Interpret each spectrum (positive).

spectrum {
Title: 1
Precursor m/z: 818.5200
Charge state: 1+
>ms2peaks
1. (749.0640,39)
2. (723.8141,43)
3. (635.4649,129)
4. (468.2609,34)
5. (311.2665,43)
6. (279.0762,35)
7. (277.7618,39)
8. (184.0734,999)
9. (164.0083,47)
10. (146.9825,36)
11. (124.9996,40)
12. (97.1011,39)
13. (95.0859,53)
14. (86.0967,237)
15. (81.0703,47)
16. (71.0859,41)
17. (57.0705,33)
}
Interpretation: Low-mass fragments fit 95.0859 C7H11+, 86.0967 C5H12N+. RT 9.0 min.

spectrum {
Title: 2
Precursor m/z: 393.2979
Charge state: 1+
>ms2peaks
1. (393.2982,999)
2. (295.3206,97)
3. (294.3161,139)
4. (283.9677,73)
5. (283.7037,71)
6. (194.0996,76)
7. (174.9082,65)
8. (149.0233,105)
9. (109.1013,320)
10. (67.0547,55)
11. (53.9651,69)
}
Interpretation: Mass differences fit H3PO4 to 295.3206. Low-mass fragments fit 109.1013 C8H13+, 67.0547 C5H7+. RT 9.0 min.

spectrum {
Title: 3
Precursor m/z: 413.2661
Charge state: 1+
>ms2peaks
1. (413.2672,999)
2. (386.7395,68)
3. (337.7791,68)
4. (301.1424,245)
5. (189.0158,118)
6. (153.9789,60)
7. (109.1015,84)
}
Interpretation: Tentatively Dioctyl Phthalate, CCCCCCCCOC(=O)c1ccccc1C(=O)OCCCCCCCC or a related isomer (C24H38O4, [M+Na]+). Class: Benzene and substituted derivatives. (p = 0.55). RT 9.0 min.
Peak formulas, by exact mass: 109.1015 C8H13+; 189.0158 C8H6NaO4+; 301.1424 C16H22NaO4+; 413.2672 C24H38NaO4+ precursor
Chance of each structure for C24H38O4 [M+Na]+: Dioctyl Phthalate, CCCCCCCCOC(=O)c1ccccc1C(=O)OCCCCCCCC 55%; Diisooctyl phthalate, CC(C)CCCCCOC(=O)c1ccccc1C(=O)OCCCCCC(C)C 9%; something else 36%

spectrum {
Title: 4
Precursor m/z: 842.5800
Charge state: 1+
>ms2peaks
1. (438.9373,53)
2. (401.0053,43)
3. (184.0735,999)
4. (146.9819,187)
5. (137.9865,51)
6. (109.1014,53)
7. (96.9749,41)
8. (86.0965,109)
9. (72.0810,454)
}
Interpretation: Low-mass fragments fit 109.1014 C8H13+, 86.0965 C5H12N+, 72.0810 C4H10N+. RT 9.0 min.

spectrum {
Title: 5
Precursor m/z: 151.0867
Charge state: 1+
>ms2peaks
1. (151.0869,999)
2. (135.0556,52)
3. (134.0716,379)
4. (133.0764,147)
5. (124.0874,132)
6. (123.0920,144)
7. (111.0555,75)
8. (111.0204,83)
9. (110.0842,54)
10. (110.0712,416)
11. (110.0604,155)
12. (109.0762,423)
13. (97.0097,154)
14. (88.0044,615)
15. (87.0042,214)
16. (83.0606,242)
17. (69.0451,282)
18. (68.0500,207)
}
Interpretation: Ion C8H11N2O+, likely [M+H]+ of C8H10N2O; structure open. RT 9.2 min.

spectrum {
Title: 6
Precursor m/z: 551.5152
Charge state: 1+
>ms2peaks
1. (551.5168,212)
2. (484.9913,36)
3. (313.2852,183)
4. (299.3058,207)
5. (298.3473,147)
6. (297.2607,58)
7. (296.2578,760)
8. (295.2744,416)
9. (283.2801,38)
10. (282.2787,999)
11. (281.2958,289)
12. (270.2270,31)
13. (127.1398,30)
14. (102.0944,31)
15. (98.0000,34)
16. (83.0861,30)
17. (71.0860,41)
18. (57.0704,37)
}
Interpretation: Ion formula probably C34H67N2O3+. (p = 0.84). RT 9.2 min.
Peak formulas, by exact mass: 71.0860 C5H11+; 281.2958 C18H37N2+; 282.2787 C18H36NO+; 295.2744 C18H35N2O+; 296.2578 C18H34NO2+; 298.3473 C20H44N+; 299.3058 C18H39N2O+; 313.2852 C18H37N2O2+; 551.5168 C34H67N2O3+ precursor

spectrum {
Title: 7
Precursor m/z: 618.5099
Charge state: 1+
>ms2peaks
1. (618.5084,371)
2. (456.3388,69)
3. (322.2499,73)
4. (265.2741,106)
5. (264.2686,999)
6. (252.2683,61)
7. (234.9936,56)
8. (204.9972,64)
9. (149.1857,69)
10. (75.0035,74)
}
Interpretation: Tentatively the lipid Cer 38:5;O4 (C38H67NO5, [M+H]+). (p = 0.56). RT 9.3 min.
Peak formulas, by exact mass: 252.2683 C17H34N+; 264.2686 C18H34N+; 618.5084 C38H68NO5+ precursor

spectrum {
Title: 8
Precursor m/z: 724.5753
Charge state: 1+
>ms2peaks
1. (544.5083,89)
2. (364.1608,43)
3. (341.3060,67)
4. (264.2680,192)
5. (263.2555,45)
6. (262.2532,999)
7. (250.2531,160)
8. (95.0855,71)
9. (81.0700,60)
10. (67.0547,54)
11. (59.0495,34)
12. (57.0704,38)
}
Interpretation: Tentatively the lipid HexCer 36:3;O2 (C42H77NO8, [M+H]+). (p = 0.60). RT 9.5 min.
Peak formulas, by exact mass: 67.0547 C5H7+; 81.0700 C6H9+; 95.0855 C7H11+; 250.2531 C17H32N+; 262.2532 C18H32N+; 264.2680 C18H34N+; 341.3060 C21H41O3+; 544.5083 C36H66NO2+

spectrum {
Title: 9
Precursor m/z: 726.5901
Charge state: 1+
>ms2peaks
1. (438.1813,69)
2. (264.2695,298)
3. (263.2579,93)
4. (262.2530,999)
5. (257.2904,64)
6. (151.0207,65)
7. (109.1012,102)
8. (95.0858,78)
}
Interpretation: Probably HexCer 36:2;O2, C42H79NO8, as [M+H]+. (p = 0.72). RT 9.6 min.
Peak formulas, by exact mass: 95.0858 C7H11+; 109.1012 C8H13+; 262.2530 C18H32N+; 264.2695 C18H34N+

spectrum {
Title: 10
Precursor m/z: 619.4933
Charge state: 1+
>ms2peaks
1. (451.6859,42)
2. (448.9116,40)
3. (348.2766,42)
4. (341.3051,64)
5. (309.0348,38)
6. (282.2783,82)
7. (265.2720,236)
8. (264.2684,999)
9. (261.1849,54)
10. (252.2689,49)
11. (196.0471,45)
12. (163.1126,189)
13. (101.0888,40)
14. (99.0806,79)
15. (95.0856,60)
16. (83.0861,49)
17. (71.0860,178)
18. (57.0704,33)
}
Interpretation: Ion formula probably C38H67O6+. Some main peaks are unassigned, so the spectrum may be mixed. RT 9.8 min.

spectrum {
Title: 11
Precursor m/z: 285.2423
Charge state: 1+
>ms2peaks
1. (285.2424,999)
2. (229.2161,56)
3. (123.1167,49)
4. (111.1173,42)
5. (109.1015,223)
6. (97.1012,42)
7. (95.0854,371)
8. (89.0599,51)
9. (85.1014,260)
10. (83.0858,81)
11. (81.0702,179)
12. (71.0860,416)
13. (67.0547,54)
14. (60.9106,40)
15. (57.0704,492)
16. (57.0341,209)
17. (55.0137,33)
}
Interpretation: Ion C17H33O3+, likely [M+H-H2O]+ of C17H34O4; structure open. (p = 0.85). RT 10.0 min.
Peak formulas, by exact mass: 57.0341 C3H5O+; 57.0704 C4H9+; 67.0547 C5H7+; 71.0860 C5H11+; 81.0702 C6H9+; 83.0858 C6H11+; 85.1014 C6H13+; 95.0854 C7H11+; 97.1012 C7H13+; 109.1015 C8H13+; 111.1173 C8H15+; 123.1167 C9H15+; 229.2161 C14H29O2+ loss of C3H4O; 285.2424 C17H33O3+ precursor

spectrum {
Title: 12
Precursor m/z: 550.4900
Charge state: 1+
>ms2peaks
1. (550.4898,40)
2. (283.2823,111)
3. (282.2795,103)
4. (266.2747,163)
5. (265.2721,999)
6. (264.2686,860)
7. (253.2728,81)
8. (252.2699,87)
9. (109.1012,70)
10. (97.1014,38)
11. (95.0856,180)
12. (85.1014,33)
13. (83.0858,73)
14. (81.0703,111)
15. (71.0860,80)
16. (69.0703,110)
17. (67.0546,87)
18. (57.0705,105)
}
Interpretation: Low-mass fragments fit 109.1012 C8H13+, 95.0856 C7H11+, 83.0858 C6H11+, 81.0703 C6H9+, 71.0860 C5H11+, 69.0703 C5H9+, 67.0546 C5H7+, 57.0705 C4H9+. RT 10.0 min.

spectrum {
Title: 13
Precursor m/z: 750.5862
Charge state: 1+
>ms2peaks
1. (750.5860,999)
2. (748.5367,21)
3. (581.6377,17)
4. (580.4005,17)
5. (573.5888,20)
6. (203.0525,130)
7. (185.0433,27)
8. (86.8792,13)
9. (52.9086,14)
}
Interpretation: Ion C42H81NNaO8+, likely [M+Na]+ of C42H81NO8; structure open. (p = 0.78). RT 10.1 min.
Peak formulas, by exact mass: 203.0525 C6H12NaO6+; 750.5860 C42H81NNaO8+ precursor

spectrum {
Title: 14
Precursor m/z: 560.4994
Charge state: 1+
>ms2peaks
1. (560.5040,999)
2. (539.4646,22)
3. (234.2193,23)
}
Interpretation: Tentatively the lipid Cer 34:1;O2 (C34H67NO3, [M+Na]+). Another ion of the same compound would help confirm this. (p = 0.54). RT 10.2 min.
Peak formulas, by exact mass: 234.2193 C14H29NNa+; 560.5040 C34H67NNaO3+ precursor

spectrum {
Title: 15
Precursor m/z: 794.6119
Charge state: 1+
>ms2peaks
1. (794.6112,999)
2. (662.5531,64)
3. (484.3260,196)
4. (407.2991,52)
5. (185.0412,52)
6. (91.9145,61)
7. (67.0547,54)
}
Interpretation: Tentatively the lipid HexCer 38:1;O3 (C44H85NO9, [M+Na]+). A better scan would help confirm this. (p = 0.67). RT 10.4 min.
Peak formulas, by exact mass: 67.0547 C5H7+; 794.6112 C44H85NNaO9+ precursor

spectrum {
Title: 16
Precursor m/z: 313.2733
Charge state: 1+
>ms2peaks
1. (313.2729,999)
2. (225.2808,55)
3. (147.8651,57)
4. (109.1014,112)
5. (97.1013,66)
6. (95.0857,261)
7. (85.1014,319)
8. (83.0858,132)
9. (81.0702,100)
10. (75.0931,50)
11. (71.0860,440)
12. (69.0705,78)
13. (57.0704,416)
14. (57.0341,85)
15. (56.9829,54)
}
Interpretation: Probably MG 16:0, C19H38O4, as [M+H-H2O]+. (p = 0.82). RT 10.4 min.
Peak formulas, by exact mass: 57.0341 C3H5O+; 57.0704 C4H9+; 69.0705 C5H9+; 71.0860 C5H11+; 81.0702 C6H9+; 83.0858 C6H11+; 85.1014 C6H13+; 95.0857 C7H11+; 97.1013 C7H13+; 109.1014 C8H13+; 313.2729 C19H37O3+ precursor

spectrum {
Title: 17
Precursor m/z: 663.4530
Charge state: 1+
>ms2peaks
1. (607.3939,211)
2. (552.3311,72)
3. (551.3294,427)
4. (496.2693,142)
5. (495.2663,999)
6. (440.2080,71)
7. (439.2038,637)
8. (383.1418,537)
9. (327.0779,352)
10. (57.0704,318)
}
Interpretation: Likely Tris(2,4-di-tert-butylphenyl)phosphate, CC(C)(C)c1ccc(OP(=O)(Oc2ccc(C(C)(C)C)cc2C(C)(C)C)Oc2ccc(C(C)(C)C)cc2C(C)(C)C)c(C(C)(C)C)c1 (C42H63O4P, [M+H]+). Class: Organic phosphoric acids and derivatives. (p = 0.81). RT 10.4 min.
Peak formulas, by exact mass: 57.0704 C4H9+ (piece *C(C)(C)C); 327.0779 C18H16O4P+; 383.1418 C22H24O4P+; 439.2038 C26H32O4P+; 495.2663 C30H40O4P+; 551.3294 C34H48O4P+; 607.3939 C38H56O4P+ loss of C4H8
Chance of each structure for C42H63O4P [M+H]+: Tris(2,4-di-tert-butylphenyl)phosphate, CC(C)(C)c1ccc(OP(=O)(Oc2ccc(C(C)(C)C)cc2C(C)(C)C)Oc2ccc(C(C)(C)C)cc2C(C)(C)C)c(C(C)(C)C)c1 81%; something else 19%

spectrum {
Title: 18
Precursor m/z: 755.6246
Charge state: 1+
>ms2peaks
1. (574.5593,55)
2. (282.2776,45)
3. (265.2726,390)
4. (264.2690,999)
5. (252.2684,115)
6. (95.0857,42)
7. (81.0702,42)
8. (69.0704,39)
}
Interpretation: Tentatively the lipid HexCer 38:2;O2 (C44H83NO8, [M+H]+). The selected precursor is its M+1 isotope peak. (p = 0.58). RT 10.4 min.

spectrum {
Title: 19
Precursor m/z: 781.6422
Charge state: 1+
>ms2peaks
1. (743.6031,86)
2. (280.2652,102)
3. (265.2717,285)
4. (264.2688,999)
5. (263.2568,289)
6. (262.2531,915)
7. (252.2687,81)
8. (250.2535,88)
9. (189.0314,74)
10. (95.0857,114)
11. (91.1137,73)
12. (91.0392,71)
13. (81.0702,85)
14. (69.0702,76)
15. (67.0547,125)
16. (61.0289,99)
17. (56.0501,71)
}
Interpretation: Low-mass fragments fit 95.0857 C7H11+, 91.0392 C3H7O3+, 81.0702 C6H9+, 69.0702 C5H9+, 67.0547 C5H7+, 61.0289 C2H5O2+, 56.0501 C3H6N+. RT 10.5 min.

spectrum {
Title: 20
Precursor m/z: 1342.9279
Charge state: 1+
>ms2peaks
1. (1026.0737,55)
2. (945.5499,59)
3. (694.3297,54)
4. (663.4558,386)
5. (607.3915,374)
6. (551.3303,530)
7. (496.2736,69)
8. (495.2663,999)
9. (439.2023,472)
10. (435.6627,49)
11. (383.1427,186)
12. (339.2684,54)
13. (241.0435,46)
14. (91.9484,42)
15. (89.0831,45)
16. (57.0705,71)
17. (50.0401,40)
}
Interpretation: Likely Tris(2,4-di-tert-butylphenyl)phosphate, CC(C)(C)c1ccc(OP(=O)(Oc2ccc(C(C)(C)C)cc2C(C)(C)C)Oc2ccc(C(C)(C)C)cc2C(C)(C)C)c(C(C)(C)C)c1 (C42H63O4P, [2M+NH4]+). Another ion of the same compound would help confirm this. (p = 0.77). RT 10.5 min.
Peak formulas, by exact mass: 57.0705 C4H9+ (piece *C(C)(C)C); 339.2684 C24H35O+; 383.1427 C29H19O+; 495.2663 C30H40O4P+; 496.2736 C26H44NO4P2+

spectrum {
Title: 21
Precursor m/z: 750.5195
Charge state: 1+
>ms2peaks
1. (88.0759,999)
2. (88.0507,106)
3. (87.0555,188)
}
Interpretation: Low-mass fragments fit 88.0759 C4H10NO+, 87.0555 C3H7N2O+. RT 10.5 min.

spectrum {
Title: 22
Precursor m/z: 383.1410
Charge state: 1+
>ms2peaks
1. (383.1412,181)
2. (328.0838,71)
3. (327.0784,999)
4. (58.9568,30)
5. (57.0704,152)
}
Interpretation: Tentatively (2-tert-butylphenyl) diphenyl phosphate, CC(C)(C)c1ccccc1OP(=O)(Oc1ccccc1)Oc1ccccc1 or a related isomer (C22H23O4P, [M+H]+). (p = 0.51). RT 10.5 min.
Peak formulas, by exact mass: 57.0704 C4H9+; 327.0784 C18H16O4P+ loss of C4H8; 383.1412 C22H24O4P+ precursor
Chance of each structure for C22H23O4P [M+H]+: (2-tert-butylphenyl) diphenyl phosphate, CC(C)(C)c1ccccc1OP(=O)(Oc1ccccc1)Oc1ccccc1 31%; (4-tert-butylphenyl) diphenyl phosphate, CC(C)(C)c1ccc(OP(=O)(Oc2ccccc2)Oc2ccccc2)cc1 22%; something else 47%

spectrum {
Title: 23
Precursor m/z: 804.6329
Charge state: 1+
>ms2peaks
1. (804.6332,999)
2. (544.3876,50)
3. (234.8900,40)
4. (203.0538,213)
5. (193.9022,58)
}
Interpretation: Probably HexCer 40:2;O2, C46H87NO8, as [M+Na]+. (p = 0.78). RT 10.6 min.
Peak formulas, by exact mass: 203.0538 C6H12NaO6+; 804.6332 C46H87NNaO8+ precursor

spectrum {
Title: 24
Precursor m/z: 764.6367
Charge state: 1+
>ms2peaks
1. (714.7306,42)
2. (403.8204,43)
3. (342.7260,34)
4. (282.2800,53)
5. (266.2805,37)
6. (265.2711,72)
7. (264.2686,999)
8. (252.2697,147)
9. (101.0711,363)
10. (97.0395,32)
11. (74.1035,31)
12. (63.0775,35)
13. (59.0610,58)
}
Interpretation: Low-mass fragments fit 101.0711 C4H9N2O+, 59.0610 C2H7N2+. RT 10.6 min.

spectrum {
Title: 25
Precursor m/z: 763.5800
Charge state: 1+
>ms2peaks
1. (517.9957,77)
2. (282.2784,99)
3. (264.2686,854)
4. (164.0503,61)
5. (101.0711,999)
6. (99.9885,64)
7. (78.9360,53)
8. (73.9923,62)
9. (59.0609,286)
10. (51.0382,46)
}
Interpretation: Low-mass fragments fit 101.0711 C4H9N2O+, 59.0609 C2H7N2+. RT 10.6 min.

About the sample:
Sample origin: Mus musculus
Mass spectrometer: Q Exactive
Preparation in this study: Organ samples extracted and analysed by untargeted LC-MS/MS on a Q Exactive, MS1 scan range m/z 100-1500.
Sex: female
Material: brain
Study: ABX 3D Mouse Plates 22-28
Keywords: 3DMouse
